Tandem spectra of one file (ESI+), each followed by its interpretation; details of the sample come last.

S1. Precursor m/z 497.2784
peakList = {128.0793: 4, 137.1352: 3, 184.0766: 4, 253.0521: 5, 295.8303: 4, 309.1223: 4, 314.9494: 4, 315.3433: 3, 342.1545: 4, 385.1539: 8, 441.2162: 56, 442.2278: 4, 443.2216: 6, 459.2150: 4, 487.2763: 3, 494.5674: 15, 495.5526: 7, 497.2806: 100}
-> Tentatively bis(2,4-ditert-butylphenyl) hydrogen phosphate, CC(C)(C)c1ccc(OP(=O)(O)Oc2ccc(C(C)(C)C)cc2C(C)(C)C)c(C(C)(C)C)c1 (C28H43O4P, [M+Na]+). Class: Organic phosphoric acids and derivatives. Another ion of the same compound would help confirm this. Confidence 0.54. RT 422 s.
Peaks: 497.2806 C28H43NaO4P+ precursor; 441.2162 C24H35NaO4P+ loss of C4H8; 385.1539 C20H27NaO4P+; 309.1223 C14H23NaO4P+

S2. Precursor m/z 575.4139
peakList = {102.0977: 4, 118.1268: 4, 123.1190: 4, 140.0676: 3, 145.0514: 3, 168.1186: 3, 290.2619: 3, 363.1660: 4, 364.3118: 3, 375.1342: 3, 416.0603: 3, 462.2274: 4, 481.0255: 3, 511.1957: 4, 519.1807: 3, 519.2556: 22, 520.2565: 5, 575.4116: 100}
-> Best ion formula, uncertain: C29H60NaO9+. Another ion of the same compound would help confirm this. RT 421 s.

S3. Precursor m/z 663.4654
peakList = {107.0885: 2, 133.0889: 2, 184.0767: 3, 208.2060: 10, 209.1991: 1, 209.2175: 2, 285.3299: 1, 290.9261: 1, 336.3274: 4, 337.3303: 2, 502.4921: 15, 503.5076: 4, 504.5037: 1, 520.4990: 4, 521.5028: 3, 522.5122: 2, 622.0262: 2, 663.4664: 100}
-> Best ion formula, uncertain: C33H68NaO11+. Another ion of the same compound would help confirm this. RT 418 s.

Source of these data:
Sample origin: Trachymyrmex septentrionalis
Mass spectrometer: impact
Material: ant
Treatment: control (PBS)
Extract: dichloromethane-methanol 2:1
Study: Trachymyrmex septentrionalis fungus garden colonized with Trichoderma sp JKS1879 JKS1921 and JKS1884
